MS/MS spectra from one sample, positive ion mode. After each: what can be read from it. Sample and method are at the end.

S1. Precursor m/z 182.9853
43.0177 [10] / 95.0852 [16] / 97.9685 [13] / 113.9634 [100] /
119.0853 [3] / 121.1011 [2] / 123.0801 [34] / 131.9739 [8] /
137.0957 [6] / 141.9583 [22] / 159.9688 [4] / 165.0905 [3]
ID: Reads as inorganic or metal-containing ion. Confidence 0.80. The spectrum may be mixed. Eluted at 10.4 min. Collision energy 20.

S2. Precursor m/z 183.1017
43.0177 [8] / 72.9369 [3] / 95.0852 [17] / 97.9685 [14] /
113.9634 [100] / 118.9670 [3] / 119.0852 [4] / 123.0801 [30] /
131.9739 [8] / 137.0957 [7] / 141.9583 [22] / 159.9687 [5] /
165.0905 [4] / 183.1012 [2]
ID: Ion C10H15O3+, likely [M+H]+ of C10H14O3; structure open. Much of the strong signal is not assigned to this ion. The spectrum may be mixed. Eluted at 10.4 min. Collision energy 20.

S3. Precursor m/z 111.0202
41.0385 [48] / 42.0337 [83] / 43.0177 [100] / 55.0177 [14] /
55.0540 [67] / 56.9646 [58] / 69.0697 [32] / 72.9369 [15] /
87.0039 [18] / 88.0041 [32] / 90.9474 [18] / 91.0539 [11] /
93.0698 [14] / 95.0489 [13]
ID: By mass alone: 55.0177 C3H3O+, 43.0177 C2H3O+. Eluted at 10.4 min. Collision energy 35.

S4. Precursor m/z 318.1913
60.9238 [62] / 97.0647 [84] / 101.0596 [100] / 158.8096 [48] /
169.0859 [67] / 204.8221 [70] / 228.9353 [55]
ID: Ion formula probably C15H28NO6+. A better scan would help confirm this. Confidence 0.80. Eluted at 10.4 min. Collision energy 20.
Peak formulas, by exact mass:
97.0647 C6H9O+
101.0596 C5H9O2+
169.0859 C9H13O3+

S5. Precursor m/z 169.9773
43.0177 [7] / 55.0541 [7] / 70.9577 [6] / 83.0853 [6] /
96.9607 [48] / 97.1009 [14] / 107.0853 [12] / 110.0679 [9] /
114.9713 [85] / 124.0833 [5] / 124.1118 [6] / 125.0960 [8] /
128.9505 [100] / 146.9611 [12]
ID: Reads as inorganic or metal-containing ion. Confidence 0.80. Eluted at 10.5 min. Collision energy 20.

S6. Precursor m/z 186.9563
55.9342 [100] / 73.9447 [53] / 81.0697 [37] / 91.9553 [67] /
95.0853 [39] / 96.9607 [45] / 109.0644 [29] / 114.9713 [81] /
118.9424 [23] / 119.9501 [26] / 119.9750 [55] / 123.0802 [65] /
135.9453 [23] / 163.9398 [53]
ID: Reads as inorganic or metal-containing ion. Confidence 0.80. Eluted at 10.5 min. Collision energy 20.

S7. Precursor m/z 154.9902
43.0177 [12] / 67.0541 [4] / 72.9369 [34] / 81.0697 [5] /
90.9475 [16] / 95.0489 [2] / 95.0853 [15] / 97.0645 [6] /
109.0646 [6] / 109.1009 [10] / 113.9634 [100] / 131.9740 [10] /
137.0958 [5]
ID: By mass alone: 43.0177 C2H3O+. Eluted at 10.6 min. Collision energy 20.

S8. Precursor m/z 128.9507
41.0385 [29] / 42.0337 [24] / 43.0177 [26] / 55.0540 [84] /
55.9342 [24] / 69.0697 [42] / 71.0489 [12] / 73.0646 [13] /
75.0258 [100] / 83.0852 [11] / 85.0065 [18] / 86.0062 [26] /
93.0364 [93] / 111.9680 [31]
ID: No confident match or formula. Eluted at 10.6 min. Collision energy 35.

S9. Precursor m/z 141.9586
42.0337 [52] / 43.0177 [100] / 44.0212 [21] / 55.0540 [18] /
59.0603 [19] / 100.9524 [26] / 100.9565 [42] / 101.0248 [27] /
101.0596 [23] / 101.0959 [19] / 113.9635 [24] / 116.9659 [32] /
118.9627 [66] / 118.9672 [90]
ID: Reads as inorganic or metal-containing ion. Confidence 0.80. Eluted at 10.6 min. Collision energy 20.

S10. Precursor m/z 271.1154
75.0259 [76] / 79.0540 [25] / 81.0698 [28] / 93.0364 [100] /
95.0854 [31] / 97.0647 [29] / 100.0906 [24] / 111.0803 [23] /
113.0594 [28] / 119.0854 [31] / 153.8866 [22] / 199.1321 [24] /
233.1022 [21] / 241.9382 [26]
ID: Formula candidates: C17H19OS+ (63% of fragment height). By mass alone: 119.0854 C9H11+, 113.0594 C6H9O2+, 111.0803 C7H11O+, 97.0647 C6H9O+, 95.0854 C7H11+, 81.0698 C6H9+, 79.0540 C6H7+. Eluted at 10.6 min. Collision energy 35.

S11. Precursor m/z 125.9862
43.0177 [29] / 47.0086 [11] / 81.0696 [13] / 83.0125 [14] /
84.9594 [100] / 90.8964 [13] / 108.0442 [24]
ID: Reads as inorganic or metal-containing ion. Confidence 0.80. Eluted at 10.6 min. Collision energy 20.

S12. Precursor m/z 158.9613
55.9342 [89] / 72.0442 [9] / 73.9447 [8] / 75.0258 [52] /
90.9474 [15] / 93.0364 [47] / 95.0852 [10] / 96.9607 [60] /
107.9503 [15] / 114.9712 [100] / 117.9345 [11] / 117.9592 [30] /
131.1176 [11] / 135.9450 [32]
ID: Reads as inorganic or metal-containing ion. Confidence 0.80. Eluted at 10.6 min. Collision energy 20.

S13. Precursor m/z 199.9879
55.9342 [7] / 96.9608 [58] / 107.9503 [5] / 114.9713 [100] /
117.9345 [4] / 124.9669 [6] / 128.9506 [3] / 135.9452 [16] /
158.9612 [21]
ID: Reads as inorganic or metal-containing ion. Confidence 0.80. Eluted at 10.7 min. Collision energy 20.

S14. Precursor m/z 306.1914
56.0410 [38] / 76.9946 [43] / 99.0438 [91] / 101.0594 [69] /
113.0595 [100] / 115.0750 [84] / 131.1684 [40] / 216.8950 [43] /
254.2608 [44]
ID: Ion C14H28NO6+, likely [M+NH4]+ of C14H24O6; structure open. This ion alone may not settle the call. Confidence 0.79. Eluted at 10.7 min. Collision energy 20.
Peak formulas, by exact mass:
99.0438 C5H7O2+
101.0594 C5H9O2+
113.0595 C6H9O2+
115.0750 C6H11O2+

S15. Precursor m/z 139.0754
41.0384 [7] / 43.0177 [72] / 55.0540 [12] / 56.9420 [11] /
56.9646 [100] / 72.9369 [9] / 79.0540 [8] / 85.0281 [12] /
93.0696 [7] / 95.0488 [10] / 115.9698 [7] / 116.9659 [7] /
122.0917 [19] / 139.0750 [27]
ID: Ion formula probably C8H11O2+. The call may need more than this one scan. Much of the strong signal is not assigned to this ion. Eluted at 10.8 min. Collision energy 45.

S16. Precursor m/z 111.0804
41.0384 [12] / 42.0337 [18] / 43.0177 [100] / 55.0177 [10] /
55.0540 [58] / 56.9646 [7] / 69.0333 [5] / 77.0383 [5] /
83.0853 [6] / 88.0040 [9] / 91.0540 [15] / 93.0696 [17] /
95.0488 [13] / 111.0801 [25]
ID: Ion C7H11O+, likely [M+H]+ of C7H10O; structure open. Confidence 0.89. The spectrum may be mixed. Eluted at 10.8 min. Collision energy 35.
Peak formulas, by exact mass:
41.0384 C3H5+ (loss of C4H6O)
43.0177 C2H3O+ (loss of C5H8)
55.0177 C3H3O+ (loss of C4H8)
55.0540 C4H7+ (loss of C3H4O)
69.0333 C4H5O+ (loss of C3H6)
77.0383 C6H5+ (loss of CH6O)
83.0853 C6H11+ (loss of CO)
93.0696 C7H9+ (loss of H2O)
95.0488 C6H7O+ (loss of CH4)
111.0801 C7H11O+ (precursor)

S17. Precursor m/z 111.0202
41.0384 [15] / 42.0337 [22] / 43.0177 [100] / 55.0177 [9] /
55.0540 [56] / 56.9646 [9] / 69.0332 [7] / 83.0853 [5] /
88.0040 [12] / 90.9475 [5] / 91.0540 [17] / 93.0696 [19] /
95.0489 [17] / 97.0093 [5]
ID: By mass alone: 55.0177 C3H3O+, 43.0177 C2H3O+. The spectrum may be mixed. Eluted at 10.8 min. Collision energy 35.

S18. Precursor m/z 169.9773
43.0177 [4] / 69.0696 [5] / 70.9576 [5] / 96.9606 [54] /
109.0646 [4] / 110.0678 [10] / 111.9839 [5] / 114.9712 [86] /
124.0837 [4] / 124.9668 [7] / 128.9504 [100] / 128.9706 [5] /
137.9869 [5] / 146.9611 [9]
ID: Reads as inorganic or metal-containing ion. Confidence 0.80. Eluted at 10.9 min. Collision energy 20.

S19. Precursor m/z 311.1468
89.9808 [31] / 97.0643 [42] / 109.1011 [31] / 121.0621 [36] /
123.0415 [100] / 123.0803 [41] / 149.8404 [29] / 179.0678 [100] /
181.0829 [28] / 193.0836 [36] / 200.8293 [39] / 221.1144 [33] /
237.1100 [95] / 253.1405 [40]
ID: Ion C14H24NaO6+, likely [M+Na]+ of C14H24O6; structure open. A better scan would help confirm this. Confidence 0.90. Eluted at 10.9 min. Collision energy 35.
Peak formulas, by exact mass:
97.0643 C6H9O+
109.1011 C8H13+
121.0621 C6H10NaO+
123.0415 C5H8NaO2+
123.0803 C8H11O+
179.0678 C8H12NaO3+
181.0829 C8H14NaO3+
193.0836 C9H14NaO3+
221.1144 C11H18NaO3+ (loss of C3H6O3)
237.1100 C11H18NaO4+ (loss of C3H6O2)
253.1405 C12H22NaO4+ (loss of C2H2O2)

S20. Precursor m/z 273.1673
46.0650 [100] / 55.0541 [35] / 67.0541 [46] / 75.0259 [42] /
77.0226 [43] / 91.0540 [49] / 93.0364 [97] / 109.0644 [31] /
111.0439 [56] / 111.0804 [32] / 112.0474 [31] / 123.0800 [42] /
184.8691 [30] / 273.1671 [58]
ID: Ion C12H26NaO5+, likely [M+Na]+ of C12H26O5; structure open. Likely class: Organooxygen compounds. This ion alone may not settle the call. Confidence 0.92. Eluted at 11.0 min. Collision energy 45.
Peak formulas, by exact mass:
55.0541 C4H7+
67.0541 C5H7+
77.0226 C2H5O3+
91.0540 C7H7+
109.0644 C7H9O+
111.0439 C6H7O2+
111.0804 C7H11O+
123.0800 C8H11O+
273.1671 C12H26NaO5+ (precursor)

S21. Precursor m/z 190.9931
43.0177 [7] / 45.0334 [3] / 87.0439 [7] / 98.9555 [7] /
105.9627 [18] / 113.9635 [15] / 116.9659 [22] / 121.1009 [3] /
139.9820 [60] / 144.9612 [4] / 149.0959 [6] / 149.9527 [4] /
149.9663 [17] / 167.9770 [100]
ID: Reads as inorganic or metal-containing ion. Confidence 0.80. Eluted at 11.0 min. Collision energy 20.

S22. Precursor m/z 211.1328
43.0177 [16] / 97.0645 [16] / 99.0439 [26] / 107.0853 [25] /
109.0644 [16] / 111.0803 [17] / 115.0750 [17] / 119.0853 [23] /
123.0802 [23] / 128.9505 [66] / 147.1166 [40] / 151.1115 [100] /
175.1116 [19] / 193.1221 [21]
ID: Ion C12H19O3+, likely [M+H]+ of C12H18O3; structure open. Confidence 0.82. Eluted at 11.0 min. Collision energy 20.
Peak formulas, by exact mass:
43.0177 C2H3O+
97.0645 C6H9O+
99.0439 C5H7O2+
107.0853 C8H11+
109.0644 C7H9O+
111.0803 C7H11O+
115.0750 C6H11O2+ (loss of C6H8O)
119.0853 C9H11+ (loss of C3H8O3)
123.0802 C8H11O+ (loss of C4H8O2)
147.1166 C11H15+ (loss of CH2O2 + H2O)
151.1115 C10H15O+ (loss of C2H4O2)
175.1116 C12H15O+ (loss of 2 H2O)
193.1221 C12H17O2+ (loss of H2O)

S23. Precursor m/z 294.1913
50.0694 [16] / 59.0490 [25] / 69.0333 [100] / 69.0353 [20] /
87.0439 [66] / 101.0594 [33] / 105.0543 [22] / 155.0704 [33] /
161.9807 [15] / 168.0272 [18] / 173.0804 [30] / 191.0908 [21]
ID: Ion formula probably C13H28NO6+. Confidence 0.73. Eluted at 11.0 min. Collision energy 20.
Peak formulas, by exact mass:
59.0490 C3H7O+
69.0333 C4H5O+
87.0439 C4H7O2+
101.0594 C5H9O2+
105.0543 C4H9O3+
155.0704 C8H11O3+
191.0908 C8H15O5+

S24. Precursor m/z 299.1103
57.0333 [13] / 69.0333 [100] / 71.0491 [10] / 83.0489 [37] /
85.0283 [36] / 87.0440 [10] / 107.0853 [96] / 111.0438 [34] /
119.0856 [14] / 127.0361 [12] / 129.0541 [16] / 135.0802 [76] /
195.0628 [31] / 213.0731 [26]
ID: Tentatively 3R-[3R-(3R-Hydroxybutyryloxy)-butyryloxy)buteric acid, CC(O)CC(=O)OC(C)CC(=O)OC(C)CC(=O)O (C12H20O7, [M+Na]+). This ion alone may not settle the call. Confidence 0.65. Eluted at 11.1 min. Collision energy 35.
Peak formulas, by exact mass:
57.0333 C3H5O+
69.0333 C4H5O+
71.0491 C4H7O+
83.0489 C5H7O+
85.0283 C4H5O2+
87.0440 C4H7O2+
107.0853 C8H11+
111.0438 C6H7O2+
119.0856 C9H11+
127.0361 C4H8NaO3+
129.0541 C6H9O3+
135.0802 C9H11O+
195.0628 C8H12NaO4+
213.0731 C8H14NaO5+ (loss of C4H6O2)

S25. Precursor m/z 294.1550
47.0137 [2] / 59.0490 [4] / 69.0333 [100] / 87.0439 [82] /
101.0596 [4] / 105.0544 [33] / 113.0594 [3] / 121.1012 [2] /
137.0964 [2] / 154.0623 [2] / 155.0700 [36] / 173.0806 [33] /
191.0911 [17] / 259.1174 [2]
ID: Likely 3R-[3R-(3R-Hydroxybutyryloxy)-butyryloxy)buteric acid, CC(O)CC(=O)OC(C)CC(=O)OC(C)CC(=O)O (C12H20O7, [M+NH4]+). Confidence 0.70. Eluted at 11.1 min. Collision energy 20.
Peak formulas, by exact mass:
69.0333 C4H5O+
87.0439 C4H7O2+
101.0596 C5H9O2+
105.0544 C4H9O3+
155.0700 C8H11O3+
173.0806 C8H13O4+
191.0911 C8H15O5+
Structure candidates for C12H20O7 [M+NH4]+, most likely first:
3R-[3R-(3R-Hydroxybutyryloxy)-butyryloxy)buteric acid, CC(O)CC(=O)OC(C)CC(=O)OC(C)CC(=O)O, p=0.70
2-[3-(4-hydroxybutanoyloxy)butanoyloxy]butanoic acid, CCC(OC(=O)CC(C)OC(=O)CCCO)C(=O)O, p=0.04
other, p=0.26

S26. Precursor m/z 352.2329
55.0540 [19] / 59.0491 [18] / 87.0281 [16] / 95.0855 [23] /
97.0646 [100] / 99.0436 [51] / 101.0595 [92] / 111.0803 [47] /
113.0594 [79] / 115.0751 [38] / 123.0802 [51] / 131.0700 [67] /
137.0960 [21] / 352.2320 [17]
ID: Ion C16H34NO7+, likely [M+NH4]+ of C16H30O7; structure open. Confidence 0.84. Eluted at 11.1 min. Collision energy 20.
Peak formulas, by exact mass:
55.0540 C4H7+
59.0491 C3H7O+
95.0855 C7H11+
97.0646 C6H9O+
99.0436 C5H7O2+
101.0595 C5H9O2+
111.0803 C7H11O+
113.0594 C6H9O2+
115.0751 C6H11O2+
123.0802 C8H11O+
131.0700 C6H11O3+
137.0960 C9H13O+
352.2320 C16H34NO7+ (precursor)

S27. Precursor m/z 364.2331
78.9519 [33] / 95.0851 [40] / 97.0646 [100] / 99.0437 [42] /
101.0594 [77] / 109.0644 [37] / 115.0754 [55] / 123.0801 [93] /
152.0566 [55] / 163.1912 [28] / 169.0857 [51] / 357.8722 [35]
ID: Ion formula probably C17H34NO7+. A better scan would help confirm this. Confidence 0.73. Eluted at 11.1 min. Collision energy 35.
Peak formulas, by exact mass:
95.0851 C7H11+
97.0646 C6H9O+
99.0437 C5H7O2+
101.0594 C5H9O2+
109.0644 C7H9O+
115.0754 C6H11O2+
123.0801 C8H11O+
169.0857 C9H13O3+

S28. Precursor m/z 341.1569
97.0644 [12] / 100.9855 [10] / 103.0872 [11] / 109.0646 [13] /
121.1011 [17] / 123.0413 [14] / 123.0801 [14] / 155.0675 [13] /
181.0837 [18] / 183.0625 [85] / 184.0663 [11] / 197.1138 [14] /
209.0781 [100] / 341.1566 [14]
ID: Ion C15H26NaO7+, likely [M+Na]+ of C15H26O7; structure open. A better scan would help confirm this. Confidence 0.74. Eluted at 11.1 min. Collision energy 35.
Peak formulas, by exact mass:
97.0644 C6H9O+
109.0646 C7H9O+
121.1011 C9H13+
123.0413 C5H8NaO2+
123.0801 C8H11O+
155.0675 C6H12NaO3+
181.0837 C8H14NaO3+
183.0625 C7H12NaO4+
197.1138 C9H18NaO3+
209.0781 C9H14NaO4+
341.1566 C15H26NaO7+ (precursor)

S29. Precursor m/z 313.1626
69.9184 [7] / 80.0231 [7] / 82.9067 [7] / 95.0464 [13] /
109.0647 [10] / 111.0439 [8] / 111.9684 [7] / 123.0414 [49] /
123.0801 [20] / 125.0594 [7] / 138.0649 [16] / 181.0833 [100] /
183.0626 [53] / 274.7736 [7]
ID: Ion C14H26NaO6+, likely [M+Na]+ of C14H26O6; structure open. Confidence 0.85. Eluted at 11.1 min. Collision energy 35.
Peak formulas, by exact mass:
95.0464 C4H8NaO+
109.0647 C7H9O+
111.0439 C6H7O2+
123.0414 C5H8NaO2+
123.0801 C8H11O+
125.0594 C7H9O2+
181.0833 C8H14NaO3+
183.0626 C7H12NaO4+

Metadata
Organism or sample type: Homo sapiens
Instrument: Thermo Orbitrap Fusion Lumos Tribrid
Sample metadata: treatment: rapamycin (mTOR inhibitor); method: reversed-phase positive mode; material: CAR-T cells; health: leukemia, short-term responder to CD19 CAR T therapy; outcome: Short term responders
Dataset: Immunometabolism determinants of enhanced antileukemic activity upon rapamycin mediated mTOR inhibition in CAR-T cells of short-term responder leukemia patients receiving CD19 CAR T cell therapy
